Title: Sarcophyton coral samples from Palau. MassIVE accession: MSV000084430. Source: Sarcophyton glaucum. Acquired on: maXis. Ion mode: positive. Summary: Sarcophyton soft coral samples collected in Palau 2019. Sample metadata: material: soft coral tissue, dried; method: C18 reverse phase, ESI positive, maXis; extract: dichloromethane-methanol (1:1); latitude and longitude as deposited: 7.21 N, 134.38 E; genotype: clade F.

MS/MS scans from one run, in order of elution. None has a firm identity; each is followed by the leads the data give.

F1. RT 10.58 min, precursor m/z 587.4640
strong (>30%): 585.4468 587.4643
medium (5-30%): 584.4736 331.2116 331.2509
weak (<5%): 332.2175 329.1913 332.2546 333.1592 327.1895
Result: Ranked ion formulas (unconfirmed): C32H63N2O7+ 0.14.

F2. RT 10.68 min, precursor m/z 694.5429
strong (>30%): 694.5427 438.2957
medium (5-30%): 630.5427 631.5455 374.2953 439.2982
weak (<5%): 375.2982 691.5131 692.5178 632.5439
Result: Likely inorganic or metal-containing ion. A better scan would help confirm this.

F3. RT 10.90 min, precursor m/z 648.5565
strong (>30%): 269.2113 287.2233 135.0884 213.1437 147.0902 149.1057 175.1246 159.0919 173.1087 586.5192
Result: Fragments with one fitting formula: 159.0919 C10H11N2+. Commonly read as 159.0919 (tryptophan immonium), though other structures fit.

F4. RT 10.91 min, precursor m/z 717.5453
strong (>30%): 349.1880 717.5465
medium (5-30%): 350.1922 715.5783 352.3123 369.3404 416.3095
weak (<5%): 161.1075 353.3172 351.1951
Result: Ranked ion formulas (unconfirmed): C39H77N2O7S+ 0.13.

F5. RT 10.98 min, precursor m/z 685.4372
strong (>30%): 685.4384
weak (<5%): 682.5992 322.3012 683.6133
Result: Ion formula C42H63NaO4P+; adduct and structure open. This ion alone may not settle the call.

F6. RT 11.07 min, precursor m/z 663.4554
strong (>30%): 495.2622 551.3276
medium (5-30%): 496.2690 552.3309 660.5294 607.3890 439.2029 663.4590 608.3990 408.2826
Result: Ion formula C42H64O4P+; adduct and structure open. A better scan would help confirm this.

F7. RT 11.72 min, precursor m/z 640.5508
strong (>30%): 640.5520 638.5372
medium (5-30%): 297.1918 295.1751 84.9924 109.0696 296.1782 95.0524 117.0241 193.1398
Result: No annotation.

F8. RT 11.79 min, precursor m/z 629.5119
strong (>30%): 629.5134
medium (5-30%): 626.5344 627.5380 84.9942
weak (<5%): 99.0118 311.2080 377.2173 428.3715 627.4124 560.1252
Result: Likely inorganic or metal-containing ion.
